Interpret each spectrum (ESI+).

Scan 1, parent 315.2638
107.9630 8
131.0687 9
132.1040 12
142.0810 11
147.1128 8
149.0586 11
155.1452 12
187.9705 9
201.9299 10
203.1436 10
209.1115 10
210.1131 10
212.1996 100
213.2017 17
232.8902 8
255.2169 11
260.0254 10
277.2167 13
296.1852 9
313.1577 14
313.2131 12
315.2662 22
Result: Ion formula C17H35N2O3+; adduct and structure open. A better scan would help confirm this. Estimated probability 0.97. Retention time: 4.1 min.
Fragment ions: 315.2662 precursor; 212.1996 C13H26NO+ loss of C4H9NO2; 149.0586 C9H9O2+ loss of C8H26N2O; 147.1128 C6H15N2O2+ loss of C11H20O; 131.0687 C6H11O3+ loss of C11H24N2
Ranked candidates for C17H34N2O3 [M+H]+: 48% 2-[3-(decanoylamino)propyl-dimethylazaniumyl]acetate, CCCCCCCCCC(=O)NCCC[N+](C)(C)CC(=O)[O-]; 52% other

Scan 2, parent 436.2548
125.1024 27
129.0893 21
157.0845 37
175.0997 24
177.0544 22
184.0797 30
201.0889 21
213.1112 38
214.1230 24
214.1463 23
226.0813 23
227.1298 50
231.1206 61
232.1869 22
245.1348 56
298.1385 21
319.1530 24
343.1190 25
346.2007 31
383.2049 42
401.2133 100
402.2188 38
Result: Ion formula C20H38NO9+; adduct and structure open. A better scan would help confirm this. Estimated probability 0.97. Retention time: 4.2 min.
Fragment ions: 401.2133 C20H33O8+ loss of H2O + NH3; 383.2049 C20H31O7+ loss of 2 H2O + NH3; 346.2007 C20H28NO4+ loss of H10O5; 319.1530 C18H23O5+ loss of C2H15NO4; 231.1206 C11H19O5+; 214.1230 C14H16NO+; 213.1112 C11H17O4+; 201.0889 C13H13O2+; 184.0797 C5H14NO6+; 177.0544 C10H9O3+; 157.0845 C8H13O3+

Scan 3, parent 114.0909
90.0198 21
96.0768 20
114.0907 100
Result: Best ion formula, uncertain: C6H12NO+. A better scan would help confirm this. Retention time: 4.4 min.

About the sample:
Organism: Homo sapiens
Acquired on: maXis
Study design: Skin swabs from healthy volunteers were collected weekly over 9 weeks while beauty product use was stopped, then a set of common products was applied, then normal routines resumed. The study asks how personal care products change skin chemistry and how long their ingredients persist.
Method: C18 positive ESI, maXis Q-TOF
Clinical group: healthy
Material: skin swab, Arm
Time: week 9
Treatment: personal products resumed
Dataset: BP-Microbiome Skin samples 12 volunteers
